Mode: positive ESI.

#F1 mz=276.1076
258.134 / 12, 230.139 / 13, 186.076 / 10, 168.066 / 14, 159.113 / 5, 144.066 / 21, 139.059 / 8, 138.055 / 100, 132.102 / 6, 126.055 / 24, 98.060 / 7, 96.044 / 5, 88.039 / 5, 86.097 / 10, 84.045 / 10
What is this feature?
[M+H-H2O]+ of C11H19NO8; best candidate, uncertain: N-Acetylmuramic Acid, CC(=O)NC1C(O)OC(CO)C(O)C1OC(C)C(=O)O. (p = 0.70). RT 21 s.
Peaks:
186.076 = C8H12NO4+ (loss of C3H6O3)
168.066 = C8H10NO3+ (loss of C3H8O4)
144.066 = C6H10NO3+ (loss of C5H8O4)
138.055 = C7H8NO2+ (loss of C4H10O5)
132.102 = C6H14NO2+ (loss of C5H4O5)
126.055 = C6H8NO2+ (loss of C5H10O5)
98.060 = C5H8NO+ (loss of C6H10O6)
96.044 = C5H6NO+ (loss of C6H12O6)
88.039 = C3H6NO2+ (loss of C8H12O5)
86.097 = C5H12N+ (loss of C6H6O7)
84.045 = C4H6NO+ (loss of C7H12O6)
Ranked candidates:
N-Acetylmuramic Acid, CC(=O)NC1C(O)OC(CO)C(O)C1OC(C)C(=O)O as [M+H-H2O]+ 0.70
CC(O)=NC1C2OCC(O2)C(O)C1OC(C)C(=O)O as [M+H]+ 0.17
none of these 0.13

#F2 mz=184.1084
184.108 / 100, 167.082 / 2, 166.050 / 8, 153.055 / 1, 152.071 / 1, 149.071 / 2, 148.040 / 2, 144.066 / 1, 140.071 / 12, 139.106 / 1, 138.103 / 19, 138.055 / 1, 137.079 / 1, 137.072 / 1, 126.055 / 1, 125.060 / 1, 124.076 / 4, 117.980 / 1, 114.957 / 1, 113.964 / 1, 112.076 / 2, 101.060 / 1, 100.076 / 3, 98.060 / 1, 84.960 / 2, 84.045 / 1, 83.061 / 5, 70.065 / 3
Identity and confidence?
Tentative composition C8H14N3O2+. A better scan would help confirm this. (p = 0.88). RT 26 s.
Peaks:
184.108 = C8H14N3O2+ (precursor)
167.082 = C8H11N2O2+ (loss of NH3)
149.071 = C8H9N2O+ (loss of H2O + NH3)
140.071 = C7H10NO2+ (loss of CH4N2)
138.103 = C7H12N3+ (loss of CH2O2)
138.055 = C7H8NO2+ (loss of CH6N2)
137.072 = C7H9N2O+ (loss of CH5NO)
126.055 = C6H8NO2+ (loss of C2H6N2)
125.060 = C7H9O2+ (loss of CH5N3)
124.076 = C7H10NO+ (loss of CH4N2O)
112.076 = C6H10NO+ (loss of C2H4N2O)
101.060 = C5H9O2+ (loss of C3H5N3)
100.076 = C5H10NO+ (loss of C3H4N2O)
98.060 = C5H8NO+ (loss of C3H6N2O)
84.045 = C4H6NO+ (loss of C4H8N2O)
83.061 = C4H7N2+ (loss of C4H7NO2)
70.065 = C4H8N+ (loss of C4H6N2O2)

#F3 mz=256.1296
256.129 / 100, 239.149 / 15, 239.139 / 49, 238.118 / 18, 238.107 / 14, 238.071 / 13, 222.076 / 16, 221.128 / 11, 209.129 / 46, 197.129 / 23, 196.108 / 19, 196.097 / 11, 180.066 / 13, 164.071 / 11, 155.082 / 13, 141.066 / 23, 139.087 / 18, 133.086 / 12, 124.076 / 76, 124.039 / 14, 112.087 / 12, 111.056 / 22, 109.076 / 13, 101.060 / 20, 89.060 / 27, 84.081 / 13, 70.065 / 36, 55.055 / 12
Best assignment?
Tentative composition C11H18N3O4+. (p = 0.77). RT 27 s.
Peaks:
256.129 = C11H18N3O4+ (precursor)
238.118 = C11H16N3O3+ (loss of H2O)
197.129 = C10H17N2O2+ (loss of CHNO2)
196.108 = C9H14N3O2+ (loss of C2H4O2)
196.097 = C10H14NO3+ (loss of CH4N2O)
180.066 = C9H10NO3+ (loss of C2H8N2O)
164.071 = C9H10NO2+ (loss of C2H8N2O2)
155.082 = C7H11N2O2+ (loss of C4H7NO2)
141.066 = C6H9N2O2+ (loss of C5H9NO2)
139.087 = C7H11N2O+ (loss of C4H7NO3)
133.086 = C6H13O3+ (loss of C5H5N3O)
124.076 = C7H10NO+ (loss of C4H8N2O3)
124.039 = C6H6NO2+ (loss of C5H12N2O2)
112.087 = C5H10N3+ (loss of C6H8O4)
111.056 = C5H7N2O+ (loss of C6H11NO3)
109.076 = C6H9N2+ (loss of C5H9NO4)
101.060 = C5H9O2+ (loss of C6H9N3O2)
89.060 = C4H9O2+ (loss of C7H9N3O2)
84.081 = C5H10N+ (loss of C6H8N2O4)
70.065 = C4H8N+ (loss of C7H10N2O4)
55.055 = C4H7+

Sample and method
Source: Homo sapiens
Mass spectrometer: Q Exactive
Study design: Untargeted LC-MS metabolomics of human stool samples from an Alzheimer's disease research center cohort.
Material: stool
Study: U19 Stanford ADRC Samples
Tags: metabolomics, stool samples
